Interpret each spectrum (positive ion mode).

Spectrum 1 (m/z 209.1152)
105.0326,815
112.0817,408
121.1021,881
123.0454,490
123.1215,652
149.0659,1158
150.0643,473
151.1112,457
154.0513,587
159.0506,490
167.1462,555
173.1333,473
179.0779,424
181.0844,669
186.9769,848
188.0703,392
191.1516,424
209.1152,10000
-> Ion formula probably C10H18NaO3+. This scan alone may not settle the call. Observed at 2.5 min.

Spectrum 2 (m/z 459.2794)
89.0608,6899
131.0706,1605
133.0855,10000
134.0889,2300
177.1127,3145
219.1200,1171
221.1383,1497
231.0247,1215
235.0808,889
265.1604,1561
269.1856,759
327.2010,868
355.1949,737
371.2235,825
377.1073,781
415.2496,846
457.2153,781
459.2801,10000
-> [M+H]+ of C20H42O11, probably decaethylene glycol, OCCOCCOCCOCCOCCOCCOCCOCCOCCOCCO. Class: Organooxygen compounds. Confidence 0.82. Observed at 2.5 min.
Fragment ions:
  89.0608 = C4H9O2+
  131.0706 = C6H11O3+
  133.0855 = C6H13O3+
  177.1127 = C8H17O4+
  221.1383 = C10H21O5+
  235.0808 = C9H15O7+
  327.2010 = C14H31O8+
  459.2801 = C20H43O11+ (precursor)
Possible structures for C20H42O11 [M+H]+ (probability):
  decaethylene glycol, OCCOCCOCCOCCOCCOCCOCCOCCOCCOCCO 0.82
  none of these 0.18

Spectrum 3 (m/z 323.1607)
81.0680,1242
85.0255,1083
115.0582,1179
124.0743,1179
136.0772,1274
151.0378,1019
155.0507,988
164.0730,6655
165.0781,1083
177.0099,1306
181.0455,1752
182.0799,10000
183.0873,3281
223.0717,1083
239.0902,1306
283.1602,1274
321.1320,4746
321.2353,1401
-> Ion formula probably C16H23N2O5+. This scan alone may not settle the call. Observed at 2.6 min.

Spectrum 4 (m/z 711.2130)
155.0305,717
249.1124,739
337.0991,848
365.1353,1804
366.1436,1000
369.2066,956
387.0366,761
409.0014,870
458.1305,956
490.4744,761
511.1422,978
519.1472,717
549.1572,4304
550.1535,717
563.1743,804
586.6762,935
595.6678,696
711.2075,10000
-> Ion formula probably C30H40NaO18+. This scan alone may not settle the call. Confidence 0.80. Observed at 2.6 min.
Fragment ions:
  249.1124 = C14H17O4+
  366.1436 = C20H23NaO5+•
  387.0366 = C18H11O10+
  409.0014 = C14H10NaO13+
  511.1422 = C21H28NaO13+
  519.1472 = C23H28NaO12+
  549.1572 = C24H30NaO13+
  711.2075 = C30H40NaO18+ (precursor)

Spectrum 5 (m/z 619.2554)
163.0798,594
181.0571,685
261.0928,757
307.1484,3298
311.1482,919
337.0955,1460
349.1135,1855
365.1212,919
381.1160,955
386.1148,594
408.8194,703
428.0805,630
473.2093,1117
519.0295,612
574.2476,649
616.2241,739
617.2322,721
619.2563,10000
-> Composition C26H44NaO15+; not identified further. This ion alone may not settle the call. Observed at 2.7 min.

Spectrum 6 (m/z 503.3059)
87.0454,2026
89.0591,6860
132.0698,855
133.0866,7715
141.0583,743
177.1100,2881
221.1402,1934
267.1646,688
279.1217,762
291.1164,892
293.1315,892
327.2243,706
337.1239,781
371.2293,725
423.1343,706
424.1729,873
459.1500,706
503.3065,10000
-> [M+H]+ of C22H46O12, probably undecaethylene glycol, OCCOCCOCCOCCOCCOCCOCCOCCOCCOCCOCCO. Class: Organooxygen compounds. Confidence 0.83. Observed at 2.6 min.
Fragment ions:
  89.0591 = C4H9O2+
  133.0866 = C6H13O3+
  371.2293 = C16H35O9+
  503.3065 = C22H47O12+ (precursor)
Possible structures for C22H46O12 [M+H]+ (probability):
  undecaethylene glycol, OCCOCCOCCOCCOCCOCCOCCOCCOCCOCCOCCO 0.83
  none of these 0.17

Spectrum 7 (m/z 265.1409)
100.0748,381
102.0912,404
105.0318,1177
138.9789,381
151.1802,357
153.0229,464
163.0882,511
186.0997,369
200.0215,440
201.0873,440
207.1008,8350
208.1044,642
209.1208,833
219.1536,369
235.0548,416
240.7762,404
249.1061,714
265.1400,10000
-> Ion formula probably C13H22NaO4+. This scan alone may not settle the call. Confidence 0.82. Observed at 2.5 min.
Fragment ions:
  105.0318 = C5H6NaO+
  265.1400 = C13H22NaO4+ (precursor)

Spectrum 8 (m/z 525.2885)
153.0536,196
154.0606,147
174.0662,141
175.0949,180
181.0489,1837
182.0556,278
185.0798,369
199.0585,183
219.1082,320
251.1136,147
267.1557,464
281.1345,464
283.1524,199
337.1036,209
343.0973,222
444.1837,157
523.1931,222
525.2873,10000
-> [M+Na]+ of C22H46O12; best candidate, uncertain: undecaethylene glycol, OCCOCCOCCOCCOCCOCCOCCOCCOCCOCCOCCO. This ion alone may not settle the call. Confidence 0.66. Observed at 2.6 min.
Fragment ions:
  181.0489 = C9H9O4+
  185.0798 = C7H14NaO4+
  251.1136 = C10H19O7+
  525.2873 = C22H46NaO12+ (precursor)

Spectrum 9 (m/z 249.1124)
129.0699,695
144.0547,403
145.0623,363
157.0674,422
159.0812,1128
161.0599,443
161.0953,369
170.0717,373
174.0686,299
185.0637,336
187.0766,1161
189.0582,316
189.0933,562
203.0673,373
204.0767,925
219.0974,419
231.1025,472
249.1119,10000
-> Composition C14H17O4+; not identified further. This scan alone may not settle the call. Observed at 2.6 min.

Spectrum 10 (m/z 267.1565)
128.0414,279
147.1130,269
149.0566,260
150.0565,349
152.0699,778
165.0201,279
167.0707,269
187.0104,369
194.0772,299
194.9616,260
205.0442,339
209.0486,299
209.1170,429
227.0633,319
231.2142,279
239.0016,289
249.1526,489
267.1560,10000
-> Ion formula probably C13H24NaO4+. This scan alone may not settle the call. Observed at 2.4 min.

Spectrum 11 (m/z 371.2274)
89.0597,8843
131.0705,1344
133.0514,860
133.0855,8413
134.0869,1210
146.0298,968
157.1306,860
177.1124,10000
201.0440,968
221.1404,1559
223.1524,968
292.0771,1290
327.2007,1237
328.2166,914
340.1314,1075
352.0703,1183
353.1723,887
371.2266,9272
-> Ion formula probably C16H35O9+. Confidence 0.83. Observed at 2.3 min.
Fragment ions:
  89.0597 = C4H9O2+
  131.0705 = C6H11O3+
  133.0855 = C6H13O3+
  177.1124 = C8H17O4+
  327.2007 = C14H31O8+ (loss of C2H4O)
  371.2266 = C16H35O9+ (precursor)

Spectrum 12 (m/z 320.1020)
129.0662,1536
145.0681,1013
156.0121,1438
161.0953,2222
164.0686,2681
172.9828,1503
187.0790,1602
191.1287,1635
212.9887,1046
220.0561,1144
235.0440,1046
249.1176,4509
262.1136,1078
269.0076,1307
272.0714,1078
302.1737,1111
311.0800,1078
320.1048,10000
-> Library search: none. Formula: undetermined. Fragments with one fitting formula: 129.0662 C5H9N2O2+. Observed at 2.6 min.

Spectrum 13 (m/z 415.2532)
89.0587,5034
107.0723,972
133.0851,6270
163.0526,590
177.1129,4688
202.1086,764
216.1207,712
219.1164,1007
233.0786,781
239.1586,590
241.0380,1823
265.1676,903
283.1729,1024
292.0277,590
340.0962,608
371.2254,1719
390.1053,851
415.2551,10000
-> Composition C18H39O10+; not identified further. Observed at 2.4 min.

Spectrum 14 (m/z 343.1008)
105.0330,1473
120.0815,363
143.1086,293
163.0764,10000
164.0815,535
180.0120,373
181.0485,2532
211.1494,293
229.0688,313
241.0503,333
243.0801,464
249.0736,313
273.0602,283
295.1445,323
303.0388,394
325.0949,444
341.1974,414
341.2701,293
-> Ion C15H19O9+, likely [M+H-H2O]+ of C15H20O10; structure open. This scan alone may not settle the call. Confidence 0.85. Observed at 2.6 min.
Fragment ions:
  105.0330 = C7H5O+
  163.0764 = C10H11O2+
Possible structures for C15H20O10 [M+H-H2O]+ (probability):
  COc1cc(C(=O)OCC2OC(O)C(O)C(O)C2O)cc(OC)c1O 0.42
  Benzoic acid + 1O, 2MeO, O-Hex, COc1cc(C(=O)OC2OC(CO)C(O)C(O)C2O)cc(OC)c1O 0.08
  COc1cc(C(=O)OC2C(O)OC(CO)C(O)C2O)cc(OC)c1O 0.04
  COc1cc(C(=O)OCC(O)C(O)C(O)C(O)C=O)cc(OC)c1O (in silico) 0.03
  none of these 0.43

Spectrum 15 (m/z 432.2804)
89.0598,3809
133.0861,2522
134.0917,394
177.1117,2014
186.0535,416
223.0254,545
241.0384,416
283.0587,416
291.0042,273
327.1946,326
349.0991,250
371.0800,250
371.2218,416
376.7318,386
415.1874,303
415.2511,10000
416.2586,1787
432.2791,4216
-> Composition C18H42NO10+; not identified further. This ion alone may not settle the call. Observed at 2.4 min.

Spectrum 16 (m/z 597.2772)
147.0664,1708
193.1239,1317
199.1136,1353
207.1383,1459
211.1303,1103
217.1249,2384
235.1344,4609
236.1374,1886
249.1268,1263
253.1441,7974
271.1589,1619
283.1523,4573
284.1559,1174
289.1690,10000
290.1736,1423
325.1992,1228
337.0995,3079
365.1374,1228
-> Ion C26H45O15+, likely [M+H]+ of C26H44O15; structure open. Observed at 2.7 min.

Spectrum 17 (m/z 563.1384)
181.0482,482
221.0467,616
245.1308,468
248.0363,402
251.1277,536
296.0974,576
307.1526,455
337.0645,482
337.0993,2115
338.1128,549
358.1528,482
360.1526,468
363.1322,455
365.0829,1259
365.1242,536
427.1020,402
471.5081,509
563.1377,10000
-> Ion formula probably C24H28NaO14+. This scan alone may not settle the call. Observed at 2.6 min.

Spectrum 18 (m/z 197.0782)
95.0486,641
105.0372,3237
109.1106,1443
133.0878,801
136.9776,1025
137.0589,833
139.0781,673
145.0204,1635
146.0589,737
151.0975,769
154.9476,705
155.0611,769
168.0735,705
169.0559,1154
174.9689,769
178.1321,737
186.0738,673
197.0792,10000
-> Ion formula probably C8H14NaO4+. This scan alone may not settle the call. Observed at 2.5 min.

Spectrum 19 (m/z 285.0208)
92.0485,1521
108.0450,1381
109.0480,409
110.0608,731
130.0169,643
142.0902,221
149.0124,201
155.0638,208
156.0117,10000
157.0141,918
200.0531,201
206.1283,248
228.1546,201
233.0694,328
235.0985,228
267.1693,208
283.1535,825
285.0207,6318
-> [M+H]+ of C10H9ClN4O2S, probably Sulfachloropyridazine, Nc1ccc(S(=O)(=O)Nc2ccc(Cl)nn2)cc1. Class: Benzene and substituted derivatives. This scan alone may not settle the call. Confidence 0.74. Observed at 2.6 min.
Fragment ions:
  108.0450 = C6H6NO+
  110.0608 = C6H8NO+
  130.0169 = C4H5ClN3+
  156.0117 = C6H6NO2S+
  285.0207 = C10H10ClN4O2S+ (precursor)
Possible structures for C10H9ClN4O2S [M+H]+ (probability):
  Sulfachloropyridazine, Nc1ccc(S(=O)(=O)Nc2ccc(Cl)nn2)cc1 0.74
  Sulfaclozine, Nc1ccc(S(=O)(=O)Nc2cncc(Cl)n2)cc1 0.14
  none of these 0.12

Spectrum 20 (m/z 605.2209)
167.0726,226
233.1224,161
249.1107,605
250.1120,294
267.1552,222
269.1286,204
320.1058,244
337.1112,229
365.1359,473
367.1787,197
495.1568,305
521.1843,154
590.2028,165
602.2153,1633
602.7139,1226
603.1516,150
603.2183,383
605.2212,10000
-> Ion formula probably C28H38NaO13+. This scan alone may not settle the call. Observed at 2.6 min.

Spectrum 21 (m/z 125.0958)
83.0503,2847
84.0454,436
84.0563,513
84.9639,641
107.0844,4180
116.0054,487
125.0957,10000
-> Composition C8H13O+; not identified further. This scan alone may not settle the call. Observed at 2.4 min.

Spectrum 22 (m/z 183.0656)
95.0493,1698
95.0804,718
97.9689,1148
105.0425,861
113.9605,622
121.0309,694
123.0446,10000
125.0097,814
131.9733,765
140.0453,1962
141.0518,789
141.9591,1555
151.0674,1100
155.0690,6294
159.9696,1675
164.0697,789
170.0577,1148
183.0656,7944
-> Composition C9H11O4+; not identified further. This scan alone may not settle the call. Observed at 2.5 min.

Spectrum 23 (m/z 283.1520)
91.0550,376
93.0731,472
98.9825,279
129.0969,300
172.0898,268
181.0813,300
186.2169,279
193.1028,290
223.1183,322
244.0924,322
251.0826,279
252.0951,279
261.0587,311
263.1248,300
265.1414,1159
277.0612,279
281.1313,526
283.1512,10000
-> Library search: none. Formula: undetermined. Mass differences fit H2O to 265.1414. Fragments with one fitting formula: 91.0550 C7H7+. Possible markers: 91.0550 (benzyl or tropylium). Observed at 2.3 min.

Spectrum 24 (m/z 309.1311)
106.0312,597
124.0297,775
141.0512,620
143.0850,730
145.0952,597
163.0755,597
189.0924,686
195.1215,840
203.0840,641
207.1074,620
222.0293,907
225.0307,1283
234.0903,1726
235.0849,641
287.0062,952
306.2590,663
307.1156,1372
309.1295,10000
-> Ion formula probably C14H22NaO6+. This scan alone may not settle the call. Observed at 2.5 min.

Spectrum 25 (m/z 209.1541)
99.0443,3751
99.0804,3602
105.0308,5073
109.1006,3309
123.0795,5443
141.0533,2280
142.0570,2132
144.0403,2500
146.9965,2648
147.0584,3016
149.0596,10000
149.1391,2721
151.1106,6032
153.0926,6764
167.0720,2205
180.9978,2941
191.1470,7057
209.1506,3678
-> Ion C13H21O2+, likely [M+H]+ of C13H20O2; structure open. Observed at 2.5 min.

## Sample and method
Source: Homo sapiens
MS platform: maXis
Preparation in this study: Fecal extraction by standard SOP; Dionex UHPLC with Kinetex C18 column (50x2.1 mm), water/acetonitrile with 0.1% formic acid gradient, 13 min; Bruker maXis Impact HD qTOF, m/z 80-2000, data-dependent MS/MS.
Material: feces
Dataset: Danone fermentation study
Accession: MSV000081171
